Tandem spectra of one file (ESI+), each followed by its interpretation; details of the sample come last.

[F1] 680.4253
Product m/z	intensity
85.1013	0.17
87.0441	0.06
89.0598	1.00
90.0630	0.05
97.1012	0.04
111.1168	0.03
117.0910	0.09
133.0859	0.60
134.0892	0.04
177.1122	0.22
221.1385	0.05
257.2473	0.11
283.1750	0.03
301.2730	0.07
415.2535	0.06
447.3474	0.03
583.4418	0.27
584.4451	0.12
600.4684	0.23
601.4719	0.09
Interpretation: Tentatively CCCCCCCCCCCCOCCOCCOCCOCCOCCOCCOCCOCCOCCOS(=O)(=O)O or a related isomer (C30H62O13S, [M+NH4]+). Likely class: Organic sulfuric acids and derivatives. RT 5.9 min.
Fragment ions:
85.1013: C6H13+
87.0441: C4H7O2+
89.0598: C4H9O2+
97.1012: C7H13+
117.0910: C6H13O2+
133.0859: C6H13O3+
177.1122: C8H17O4+
221.1385: C10H21O5+
257.2473: C16H33O2+
301.2730: C18H37O3+
415.2535: C18H39O10+
583.4418: C30H63O10+ (loss of H3NO3S)
Ranked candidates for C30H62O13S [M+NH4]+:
CCCCCCCCCCCCOCCOCCOCCOCCOCCOCCOCCOCCOCCOS(=O)(=O)O: 0.53
something else: 0.47

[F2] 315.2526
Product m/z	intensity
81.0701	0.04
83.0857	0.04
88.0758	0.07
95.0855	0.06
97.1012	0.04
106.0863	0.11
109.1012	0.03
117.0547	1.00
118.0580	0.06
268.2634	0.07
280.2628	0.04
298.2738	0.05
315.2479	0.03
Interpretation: Tentative composition C18H35O4+. RT 5.9 min.
Fragment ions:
81.0701: C6H9+
83.0857: C6H11+
95.0855: C7H11+
117.0547: C5H9O3+ (loss of C13H26O)

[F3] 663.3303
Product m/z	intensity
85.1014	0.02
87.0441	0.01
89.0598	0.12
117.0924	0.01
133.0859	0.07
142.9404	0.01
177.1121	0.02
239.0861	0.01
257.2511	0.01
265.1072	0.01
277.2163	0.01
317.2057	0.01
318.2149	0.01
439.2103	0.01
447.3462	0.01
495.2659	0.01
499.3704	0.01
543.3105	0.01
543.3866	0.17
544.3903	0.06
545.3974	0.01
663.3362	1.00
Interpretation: Low-mass fragments fit 89.0598 C4H9O2+, 87.0441 C4H7O2+, 85.1014 C6H13+. Commonly read as 89.0598 (polyethylene glycol unit), though other structures fit. RT 5.9 min.

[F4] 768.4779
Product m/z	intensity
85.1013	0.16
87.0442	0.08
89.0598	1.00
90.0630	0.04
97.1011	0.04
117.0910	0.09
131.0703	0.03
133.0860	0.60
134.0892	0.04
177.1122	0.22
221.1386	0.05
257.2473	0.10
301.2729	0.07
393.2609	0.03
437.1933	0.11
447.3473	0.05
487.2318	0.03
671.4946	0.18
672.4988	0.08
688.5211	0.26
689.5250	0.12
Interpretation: Ion C34H74NO15S+, likely [M+NH4]+ of C34H70O15S; structure open. RT 5.9 min.
Fragment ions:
85.1013: C6H13+
87.0442: C4H7O2+
89.0598: C4H9O2+
97.1011: C7H13+
117.0910: C6H13O2+
133.0860: C6H13O3+
177.1122: C8H17O4+
221.1386: C10H21O5+
257.2473: C16H33O2+
301.2729: C18H37O3+
671.4946: C34H71O12+ (loss of H3NO3S)
Ranked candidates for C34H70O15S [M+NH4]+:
CCCCCCCCCCCCOCCOCCOCCOCCOCCOCCOCCOCCOCCOCCOCCOS(=O)(=O)O: 0.47
something else: 0.53

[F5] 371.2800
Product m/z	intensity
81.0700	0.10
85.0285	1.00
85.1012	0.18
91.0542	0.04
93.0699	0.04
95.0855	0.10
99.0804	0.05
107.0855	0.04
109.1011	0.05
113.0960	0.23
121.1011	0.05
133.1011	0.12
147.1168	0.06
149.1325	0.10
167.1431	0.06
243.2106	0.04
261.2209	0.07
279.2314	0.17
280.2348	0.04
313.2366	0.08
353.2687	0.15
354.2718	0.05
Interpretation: Tentative composition C21H39O5+. RT 5.9 min.
Fragment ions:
81.0700: C6H9+
85.0285: C4H5O2+
85.1012: C6H13+
95.0855: C7H11+
99.0804: C6H11O+
107.0855: C8H11+
109.1011: C8H13+
113.0960: C7H13O+
133.1011: C10H13+
147.1168: C11H15+
167.1431: C11H19O+
243.2106: C18H27+ (loss of C3H12O5)
261.2209: C18H29O+ (loss of C3H10O4)
279.2314: C18H31O2+ (loss of C3H8O3)
313.2366: C18H33O4+ (loss of C3H6O)
353.2687: C21H37O4+ (loss of H2O)

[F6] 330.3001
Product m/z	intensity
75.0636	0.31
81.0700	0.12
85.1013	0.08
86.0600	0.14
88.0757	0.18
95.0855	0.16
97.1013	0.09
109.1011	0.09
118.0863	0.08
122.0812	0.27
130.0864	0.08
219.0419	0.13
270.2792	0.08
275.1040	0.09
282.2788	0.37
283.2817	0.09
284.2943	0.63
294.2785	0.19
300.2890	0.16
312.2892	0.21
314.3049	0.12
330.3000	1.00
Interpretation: Tentative composition C19H40NO3+. RT 5.9 min.
Fragment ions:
81.0700: C6H9+
85.1013: C6H13+
86.0600: C4H8NO+
88.0757: C4H10NO+
95.0855: C7H11+
97.1013: C7H13+
109.1011: C8H13+
118.0863: C5H12NO2+
122.0812: C4H12NO3+
130.0864: C6H12NO2+
270.2792: C17H36NO+ (loss of C2H4O2)
282.2788: C18H36NO+ (loss of CH4O2)
284.2943: C18H38NO+ (loss of CH2O2)
294.2785: C19H36NO+ (loss of 2 H2O)
300.2890: C18H38NO2+ (loss of CH2O)
312.2892: C19H38NO2+ (loss of H2O)
330.3000: C19H40NO3+ precursor

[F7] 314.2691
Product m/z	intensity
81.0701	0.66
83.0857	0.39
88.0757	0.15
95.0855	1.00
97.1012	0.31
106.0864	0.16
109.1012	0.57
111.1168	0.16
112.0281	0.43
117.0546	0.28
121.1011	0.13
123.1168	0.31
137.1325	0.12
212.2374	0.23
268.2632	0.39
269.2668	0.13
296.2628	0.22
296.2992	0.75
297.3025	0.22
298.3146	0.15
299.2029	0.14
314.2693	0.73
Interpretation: Tentatively N-palmitoylglycine, CCCCCCCCCCCCCCCC(=O)NCC(=O)O or a related isomer (C18H35NO3, [M+H]+). RT 6.0 min.
Fragment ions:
81.0701: C6H9+
83.0857: C6H11+
88.0757: C4H10NO+
95.0855: C7H11+
97.1012: C7H13+
106.0864: C4H12NO2+
109.1012: C8H13+
111.1168: C8H15+
117.0546: C5H9O3+ (loss of C13H27N)
137.1325: C10H17+ (loss of C8H19NO3)
212.2374: C14H30N+ (loss of C4H6O3)
268.2632: C17H34NO+ (loss of CH2O2)
314.2693: C18H36NO3+ precursor
Ranked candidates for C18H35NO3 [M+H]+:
N-palmitoylglycine, CCCCCCCCCCCCCCCC(=O)NCC(=O)O: 0.56
something else: 0.44

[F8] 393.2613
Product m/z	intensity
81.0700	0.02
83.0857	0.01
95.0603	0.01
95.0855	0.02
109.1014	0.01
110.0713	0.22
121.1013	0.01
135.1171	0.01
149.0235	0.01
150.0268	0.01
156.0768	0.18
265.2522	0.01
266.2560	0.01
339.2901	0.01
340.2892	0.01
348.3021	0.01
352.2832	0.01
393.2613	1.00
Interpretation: The ion is C21H38NaO5+. This ion alone may not settle the call. RT 6.0 min.

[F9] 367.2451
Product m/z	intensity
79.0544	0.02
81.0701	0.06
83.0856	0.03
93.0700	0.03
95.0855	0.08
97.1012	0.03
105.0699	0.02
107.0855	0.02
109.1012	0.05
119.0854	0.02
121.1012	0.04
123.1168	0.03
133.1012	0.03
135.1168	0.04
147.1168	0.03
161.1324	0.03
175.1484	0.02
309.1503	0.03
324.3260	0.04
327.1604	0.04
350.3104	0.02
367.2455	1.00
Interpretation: Tentative composition C19H36NaO5+. This ion alone may not settle the call. RT 6.0 min.
Fragment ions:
79.0544: C6H7+
81.0701: C6H9+
83.0856: C6H11+
93.0700: C7H9+
95.0855: C7H11+
97.1012: C7H13+
105.0699: C8H9+
107.0855: C8H11+
109.1012: C8H13+
119.0854: C9H11+
133.1012: C10H13+
147.1168: C11H15+
161.1324: C12H17+
175.1484: C13H19+ (loss of C6H17NaO5)
367.2455: C19H36NaO5+ precursor

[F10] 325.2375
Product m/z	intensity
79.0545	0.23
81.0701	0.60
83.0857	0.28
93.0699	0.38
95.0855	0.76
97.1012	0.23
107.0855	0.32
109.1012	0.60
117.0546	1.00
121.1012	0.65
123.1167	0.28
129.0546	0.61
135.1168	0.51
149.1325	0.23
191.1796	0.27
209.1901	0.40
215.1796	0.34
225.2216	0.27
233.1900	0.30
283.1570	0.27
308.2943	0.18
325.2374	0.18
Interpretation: Tentative composition C19H33O4+. RT 6.1 min.
Fragment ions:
79.0545: C6H7+
81.0701: C6H9+
83.0857: C6H11+
93.0699: C7H9+
95.0855: C7H11+
97.1012: C7H13+
107.0855: C8H11+
109.1012: C8H13+
117.0546: C5H9O3+
129.0546: C6H9O3+ (loss of C13H24O)
191.1796: C14H23+ (loss of C5H10O4)
209.1901: C14H25O+ (loss of C5H8O3)
215.1796: C16H23+ (loss of C3H10O4)
225.2216: C15H29O+ (loss of C4H4O3)
233.1900: C16H25O+ (loss of C3H8O3)
325.2374: C19H33O4+ precursor

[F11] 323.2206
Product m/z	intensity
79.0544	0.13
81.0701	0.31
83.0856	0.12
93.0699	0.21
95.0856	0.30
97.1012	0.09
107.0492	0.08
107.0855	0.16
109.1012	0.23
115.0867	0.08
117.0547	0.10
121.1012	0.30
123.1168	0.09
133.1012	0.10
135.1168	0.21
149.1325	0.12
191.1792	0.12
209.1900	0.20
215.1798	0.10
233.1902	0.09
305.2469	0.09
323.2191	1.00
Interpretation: Tentatively the lipid MG 14:1 (C17H32O4, [M+Na]+). This ion alone may not settle the call. RT 6.1 min.
Fragment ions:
79.0544: C6H7+
81.0701: C6H9+
83.0856: C6H11+
93.0699: C7H9+
95.0856: C7H11+
97.1012: C7H13+
107.0492: C7H7O+
107.0855: C8H11+
109.1012: C8H13+
117.0547: C5H9O3+
133.1012: C10H13+ (loss of C7H19NaO4)
191.1792: C14H23+ (loss of C3H9NaO4)
209.1900: C14H25O+ (loss of C3H7NaO3)
215.1798: C16H23+ (loss of CH9NaO4)
233.1902: C16H25O+ (loss of CH7NaO3)
323.2191: C17H32NaO4+ precursor

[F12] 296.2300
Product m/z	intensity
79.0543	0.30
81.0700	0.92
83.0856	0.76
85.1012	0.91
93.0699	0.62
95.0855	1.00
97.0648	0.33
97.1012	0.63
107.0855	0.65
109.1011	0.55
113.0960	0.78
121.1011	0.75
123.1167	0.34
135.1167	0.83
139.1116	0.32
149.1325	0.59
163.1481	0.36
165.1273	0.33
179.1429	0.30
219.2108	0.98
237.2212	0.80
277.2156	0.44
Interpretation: The ion is C18H31O3+. What was isolated is the M+1 isotope of that ion. RT 6.1 min.

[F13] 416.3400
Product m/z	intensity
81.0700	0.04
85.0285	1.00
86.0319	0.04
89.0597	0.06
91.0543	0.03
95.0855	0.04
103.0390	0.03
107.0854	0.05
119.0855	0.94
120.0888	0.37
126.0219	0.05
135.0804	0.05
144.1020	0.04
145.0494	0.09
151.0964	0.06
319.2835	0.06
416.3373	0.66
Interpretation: Low-mass fragments fit 119.0855 C9H11+, 89.0597 C4H9O2+, 85.0285 C4H5O2+. RT 6.1 min.

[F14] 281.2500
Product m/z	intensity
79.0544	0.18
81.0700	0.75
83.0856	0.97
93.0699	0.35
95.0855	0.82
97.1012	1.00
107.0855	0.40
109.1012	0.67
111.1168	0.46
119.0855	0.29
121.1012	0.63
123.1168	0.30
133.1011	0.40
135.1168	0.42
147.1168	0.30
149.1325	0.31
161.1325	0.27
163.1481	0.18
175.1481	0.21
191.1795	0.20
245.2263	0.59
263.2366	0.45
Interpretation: Low-mass fragments fit 81.0700 C6H9+, 79.0544 C6H7+. RT 6.2 min.

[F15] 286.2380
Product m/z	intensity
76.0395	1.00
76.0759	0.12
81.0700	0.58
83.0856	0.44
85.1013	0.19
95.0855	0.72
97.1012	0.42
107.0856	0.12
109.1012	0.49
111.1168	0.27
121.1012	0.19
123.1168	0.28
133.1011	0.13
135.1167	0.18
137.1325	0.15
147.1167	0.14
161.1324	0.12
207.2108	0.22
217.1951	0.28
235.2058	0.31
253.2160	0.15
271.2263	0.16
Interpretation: Candidate ion formulas, none certain: C16H32NO3+ 0.86. If right, neutral C16H31NO3, [M+H]+. If C16H32NO3+: main product ions: 207.2108 C15H27+, 147.1167 C11H15+, 137.1325 C10H17+, 133.1011 C10H13+, 111.1168 C8H15+, 109.1012 C8H13+, 107.0856 C8H11+, 97.1012 C7H13+, 95.0855 C7H11+, 85.1013 C6H13+, 83.0856 C6H11+, 81.0700 C6H9+, 76.0759 C3H10NO+, 76.0395 C2H6NO2+. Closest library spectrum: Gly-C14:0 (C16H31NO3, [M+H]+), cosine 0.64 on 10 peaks; too weak to name it. RT 6.2 min.

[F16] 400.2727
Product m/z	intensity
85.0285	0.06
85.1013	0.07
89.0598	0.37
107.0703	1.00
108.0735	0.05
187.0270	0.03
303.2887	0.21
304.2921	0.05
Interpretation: Tentatively 2-(2-tetradecoxyethoxy)ethyl hydrogen sulfate, CCCCCCCCCCCCCCOCCOCCOS(=O)(=O)O or a related isomer (C18H38O6S, [M+NH4]+). RT 6.2 min.
Fragment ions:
85.0285: C4H5O2+
85.1013: C6H13+
89.0598: C4H9O2+
107.0703: C4H11O3+
303.2887: C18H39O3+ (loss of H3NO3S)
Ranked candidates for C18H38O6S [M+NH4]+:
2-(2-tetradecoxyethoxy)ethyl hydrogen sulfate, CCCCCCCCCCCCCCOCCOCCOS(=O)(=O)O: 0.61
something else: 0.39

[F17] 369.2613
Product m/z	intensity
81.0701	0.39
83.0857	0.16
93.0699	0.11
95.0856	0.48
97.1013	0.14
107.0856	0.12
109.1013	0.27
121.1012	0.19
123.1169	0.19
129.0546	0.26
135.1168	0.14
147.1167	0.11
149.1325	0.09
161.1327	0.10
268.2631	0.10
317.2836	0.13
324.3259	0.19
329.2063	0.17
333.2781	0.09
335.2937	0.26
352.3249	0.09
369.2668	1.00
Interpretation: Low-mass fragments fit 161.1327 C12H17+, 147.1167 C11H15+, 109.1013 C8H13+, 107.0856 C8H11+, 97.1013 C7H13+, 95.0856 C7H11+, 93.0699 C7H9+, 83.0857 C6H11+, 81.0701 C6H9+. RT 6.3 min.

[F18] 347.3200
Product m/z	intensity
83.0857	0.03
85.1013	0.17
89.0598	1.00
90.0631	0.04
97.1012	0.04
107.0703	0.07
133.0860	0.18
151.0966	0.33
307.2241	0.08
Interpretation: Low-mass fragments fit 107.0703 C4H11O3+, 89.0598 C4H9O2+, 85.1013 C6H13+. Commonly read as 89.0598 (polyethylene glycol unit), though other structures fit. RT 6.3 min.

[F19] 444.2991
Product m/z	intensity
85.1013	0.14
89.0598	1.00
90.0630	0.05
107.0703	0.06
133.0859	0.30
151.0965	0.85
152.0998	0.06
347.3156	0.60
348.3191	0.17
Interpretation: Likely 2-[2-(2-tetradecoxyethoxy)ethoxy]ethyl hydrogen sulfate, CCCCCCCCCCCCCCOCCOCCOCCOS(=O)(=O)O or a close isomer (C20H42O7S, [M+NH4]+). RT 6.3 min.
Fragment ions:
85.1013: C6H13+
89.0598: C4H9O2+
107.0703: C4H11O3+
133.0859: C6H13O3+
151.0965: C6H15O4+
347.3156: C20H43O4+ (loss of H3NO3S)
Ranked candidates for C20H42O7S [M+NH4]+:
2-[2-(2-tetradecoxyethoxy)ethoxy]ethyl hydrogen sulfate, CCCCCCCCCCCCCCOCCOCCOCCOS(=O)(=O)O: 0.72
something else: 0.28

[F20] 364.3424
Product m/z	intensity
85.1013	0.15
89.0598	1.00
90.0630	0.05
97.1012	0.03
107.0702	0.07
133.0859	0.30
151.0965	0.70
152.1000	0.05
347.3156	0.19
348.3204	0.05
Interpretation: Tentatively 2-[2-(2-tetradecoxyethoxy)ethoxy]ethanol, CCCCCCCCCCCCCCOCCOCCOCCO or a related isomer (C20H42O4, [M+NH4]+). RT 6.3 min.
Fragment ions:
85.1013: C6H13+
107.0702: C4H11O3+
151.0965: C6H15O4+
347.3156: C20H43O4+ (loss of NH3)
Ranked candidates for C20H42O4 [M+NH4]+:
2-[2-(2-tetradecoxyethoxy)ethoxy]ethanol, CCCCCCCCCCCCCCOCCOCCOCCO: 0.36
something else: 0.64

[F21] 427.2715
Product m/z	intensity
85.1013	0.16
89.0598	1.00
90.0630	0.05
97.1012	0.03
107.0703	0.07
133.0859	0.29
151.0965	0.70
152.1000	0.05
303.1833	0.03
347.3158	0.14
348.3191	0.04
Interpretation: Tentatively 2-[2-(2-tetradecoxyethoxy)ethoxy]ethyl hydrogen sulfate, CCCCCCCCCCCCCCOCCOCCOCCOS(=O)(=O)O or a related isomer (C20H42O7S, [M+H]+). RT 6.3 min.
Fragment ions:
85.1013: C6H13+
89.0598: C4H9O2+
107.0703: C4H11O3+
133.0859: C6H13O3+
151.0965: C6H15O4+
347.3158: C20H43O4+ (loss of SO3)
Ranked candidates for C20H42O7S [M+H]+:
2-[2-(2-tetradecoxyethoxy)ethoxy]ethyl hydrogen sulfate, CCCCCCCCCCCCCCOCCOCCOCCOS(=O)(=O)O: 0.64
something else: 0.36

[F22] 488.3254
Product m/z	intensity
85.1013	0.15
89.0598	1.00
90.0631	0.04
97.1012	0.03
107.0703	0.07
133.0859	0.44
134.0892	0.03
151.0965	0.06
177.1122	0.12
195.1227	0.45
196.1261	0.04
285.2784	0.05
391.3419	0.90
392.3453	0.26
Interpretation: Likely CCCCCCCCCCCCCCOCCOCCOCCOCCOS(=O)(=O)O or a close isomer (C22H46O8S, [M+NH4]+). RT 6.3 min.
Fragment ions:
85.1013: C6H13+
89.0598: C4H9O2+
107.0703: C4H11O3+
133.0859: C6H13O3+
151.0965: C6H15O4+
177.1122: C8H17O4+
195.1227: C8H19O5+
285.2784: C18H37O2+
391.3419: C22H47O5+ (loss of H3NO3S)
Ranked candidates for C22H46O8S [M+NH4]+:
CCCCCCCCCCCCCCOCCOCCOCCOCCOS(=O)(=O)O: 0.74
something else: 0.26

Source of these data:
Organisms in the study include: Homo sapiens, Propionibacterium acnes
Acquired on: Q Exactive
Preparation in this study: Hair follicle extracts analysed by LC-MS/MS on a Q Exactive (untargeted); targeted detection on a triple quadrupole.
Material: hair follicle extract
Data set: hair follicles propimycin detection
